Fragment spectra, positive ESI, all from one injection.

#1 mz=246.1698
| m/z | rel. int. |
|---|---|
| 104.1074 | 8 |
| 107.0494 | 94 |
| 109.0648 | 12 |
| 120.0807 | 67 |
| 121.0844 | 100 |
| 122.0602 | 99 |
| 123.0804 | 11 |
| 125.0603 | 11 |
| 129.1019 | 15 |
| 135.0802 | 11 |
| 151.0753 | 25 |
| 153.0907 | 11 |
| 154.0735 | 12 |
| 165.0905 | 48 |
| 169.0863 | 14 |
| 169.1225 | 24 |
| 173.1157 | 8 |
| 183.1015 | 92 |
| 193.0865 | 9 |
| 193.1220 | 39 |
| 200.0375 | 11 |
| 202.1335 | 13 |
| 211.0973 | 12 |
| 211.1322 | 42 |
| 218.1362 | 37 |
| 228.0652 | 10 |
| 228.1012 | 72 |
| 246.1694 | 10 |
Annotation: By mass alone: 169.1225 C10H17O2+, 104.1074 C5H14NO+. No confident formula. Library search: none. RT 34 s.

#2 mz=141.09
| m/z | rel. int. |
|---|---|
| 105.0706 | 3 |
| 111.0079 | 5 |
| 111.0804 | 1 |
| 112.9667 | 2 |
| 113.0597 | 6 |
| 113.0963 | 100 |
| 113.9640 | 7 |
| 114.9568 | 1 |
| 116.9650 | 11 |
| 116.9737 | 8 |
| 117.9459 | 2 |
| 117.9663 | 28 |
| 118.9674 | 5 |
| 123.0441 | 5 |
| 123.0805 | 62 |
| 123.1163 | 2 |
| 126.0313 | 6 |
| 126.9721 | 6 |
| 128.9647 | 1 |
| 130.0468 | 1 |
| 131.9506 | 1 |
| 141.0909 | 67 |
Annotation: By mass alone: 123.0805 C8H11O+, 113.0963 C7H13O+, 113.0597 C6H9O2+. No confident formula. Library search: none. RT 34 s.

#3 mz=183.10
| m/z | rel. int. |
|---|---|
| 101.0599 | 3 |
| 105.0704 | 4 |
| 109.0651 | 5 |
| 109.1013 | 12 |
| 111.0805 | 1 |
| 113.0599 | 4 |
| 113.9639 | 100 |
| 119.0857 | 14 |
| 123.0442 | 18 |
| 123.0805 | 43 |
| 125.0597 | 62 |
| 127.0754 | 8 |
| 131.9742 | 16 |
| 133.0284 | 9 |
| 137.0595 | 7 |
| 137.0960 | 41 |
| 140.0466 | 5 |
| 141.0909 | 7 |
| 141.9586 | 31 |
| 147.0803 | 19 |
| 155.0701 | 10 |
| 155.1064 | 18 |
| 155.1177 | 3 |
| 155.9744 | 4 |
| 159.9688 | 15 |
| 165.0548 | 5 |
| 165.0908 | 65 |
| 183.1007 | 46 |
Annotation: By mass alone: 155.1064 C9H15O2+, 155.0701 C8H11O3+, 141.0909 C8H13O2+, 137.0960 C9H13O+, 127.0754 C7H11O2+, 125.0597 C7H9O2+, 123.0805 C8H11O+, 123.0442 C7H7O2+, 119.0857 C9H11+, 109.1013 C8H13+, 109.0651 C7H9O+. No confident formula. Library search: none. RT 35 s.

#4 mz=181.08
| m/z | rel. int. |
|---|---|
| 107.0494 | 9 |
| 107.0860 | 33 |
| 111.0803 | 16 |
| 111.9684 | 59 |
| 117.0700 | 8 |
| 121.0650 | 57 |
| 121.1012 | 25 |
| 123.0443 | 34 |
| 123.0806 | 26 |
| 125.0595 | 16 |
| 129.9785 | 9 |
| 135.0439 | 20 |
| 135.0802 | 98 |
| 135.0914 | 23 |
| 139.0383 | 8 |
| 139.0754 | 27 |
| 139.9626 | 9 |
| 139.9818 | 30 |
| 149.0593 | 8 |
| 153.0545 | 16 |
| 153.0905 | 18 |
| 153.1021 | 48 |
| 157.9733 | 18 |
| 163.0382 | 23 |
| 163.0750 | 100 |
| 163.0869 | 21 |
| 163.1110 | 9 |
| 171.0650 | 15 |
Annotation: By mass alone: 135.0914 C8H11N2+, 121.1012 C9H13+, 117.0700 C9H9+, 107.0860 C8H11+. No confident formula. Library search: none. RT 35 s.

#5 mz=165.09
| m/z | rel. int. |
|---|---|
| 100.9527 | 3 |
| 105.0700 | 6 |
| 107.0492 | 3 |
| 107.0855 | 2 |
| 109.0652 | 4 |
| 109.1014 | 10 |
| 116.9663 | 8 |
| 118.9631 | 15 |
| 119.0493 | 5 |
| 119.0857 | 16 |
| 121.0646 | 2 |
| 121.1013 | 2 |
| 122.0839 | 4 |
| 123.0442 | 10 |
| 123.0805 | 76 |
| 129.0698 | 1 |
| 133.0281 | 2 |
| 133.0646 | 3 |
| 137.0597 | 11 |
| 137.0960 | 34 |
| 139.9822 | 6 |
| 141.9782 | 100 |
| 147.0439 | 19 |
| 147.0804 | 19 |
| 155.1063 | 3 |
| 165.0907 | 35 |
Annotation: By mass alone: 137.0960 C9H13O+, 123.0805 C8H11O+, 123.0442 C7H7O2+, 119.0857 C9H11+, 109.1014 C8H13+, 105.0700 C8H9+. No confident formula. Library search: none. RT 36 s.

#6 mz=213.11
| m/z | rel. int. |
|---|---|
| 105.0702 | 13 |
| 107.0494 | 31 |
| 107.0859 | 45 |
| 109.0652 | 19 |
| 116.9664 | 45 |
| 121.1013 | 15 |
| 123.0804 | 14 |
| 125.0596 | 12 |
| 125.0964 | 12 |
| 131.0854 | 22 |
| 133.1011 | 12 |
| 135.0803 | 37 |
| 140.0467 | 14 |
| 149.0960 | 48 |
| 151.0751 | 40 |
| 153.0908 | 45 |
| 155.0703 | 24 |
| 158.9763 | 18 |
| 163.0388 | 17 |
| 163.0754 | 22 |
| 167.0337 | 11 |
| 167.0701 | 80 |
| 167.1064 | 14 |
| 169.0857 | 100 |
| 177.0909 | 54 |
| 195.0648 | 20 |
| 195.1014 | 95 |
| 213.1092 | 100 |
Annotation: By mass alone: 155.0703 C8H11O3+, 135.0803 C9H11O+. No confident formula. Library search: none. RT 37 s.

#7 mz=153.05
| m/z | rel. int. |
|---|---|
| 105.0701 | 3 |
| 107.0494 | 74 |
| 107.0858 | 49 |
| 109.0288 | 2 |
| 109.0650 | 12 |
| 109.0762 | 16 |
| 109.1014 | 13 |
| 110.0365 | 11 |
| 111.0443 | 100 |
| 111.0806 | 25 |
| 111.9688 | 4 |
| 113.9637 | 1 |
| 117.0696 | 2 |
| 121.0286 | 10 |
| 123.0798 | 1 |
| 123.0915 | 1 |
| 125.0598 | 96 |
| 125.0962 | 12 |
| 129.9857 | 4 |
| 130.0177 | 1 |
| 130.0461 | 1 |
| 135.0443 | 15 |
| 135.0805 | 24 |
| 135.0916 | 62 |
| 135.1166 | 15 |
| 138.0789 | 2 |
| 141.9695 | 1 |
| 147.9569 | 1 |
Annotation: No confident formula. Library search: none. RT 38 s.

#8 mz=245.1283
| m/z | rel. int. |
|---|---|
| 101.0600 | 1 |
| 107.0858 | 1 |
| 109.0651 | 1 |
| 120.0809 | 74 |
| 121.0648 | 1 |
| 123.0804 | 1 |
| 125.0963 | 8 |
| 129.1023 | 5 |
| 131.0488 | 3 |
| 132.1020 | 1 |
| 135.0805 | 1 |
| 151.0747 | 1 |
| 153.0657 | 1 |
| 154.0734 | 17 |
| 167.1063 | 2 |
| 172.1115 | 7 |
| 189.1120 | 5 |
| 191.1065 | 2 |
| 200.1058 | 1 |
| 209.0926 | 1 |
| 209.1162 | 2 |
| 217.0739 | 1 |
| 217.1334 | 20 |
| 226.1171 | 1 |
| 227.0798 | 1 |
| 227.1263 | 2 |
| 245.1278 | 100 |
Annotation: By mass alone: 172.1115 C12H14N+, 125.0963 C8H13O+, 120.0809 C8H10N+. Commonly read as 120.0809 (phenylalanine immonium), though other structures fit. No confident formula. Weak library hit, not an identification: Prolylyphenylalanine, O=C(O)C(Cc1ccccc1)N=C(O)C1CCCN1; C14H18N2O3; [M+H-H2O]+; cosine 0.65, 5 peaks. RT 38 s.

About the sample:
Organisms in the study include: Homo sapiens, Felis catus
Mass spectrometer: qExactive
Extract: 70% methanol swab extract
Method: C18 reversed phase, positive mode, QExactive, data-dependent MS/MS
Title: Fermentation Festival Samples GNPS
Repository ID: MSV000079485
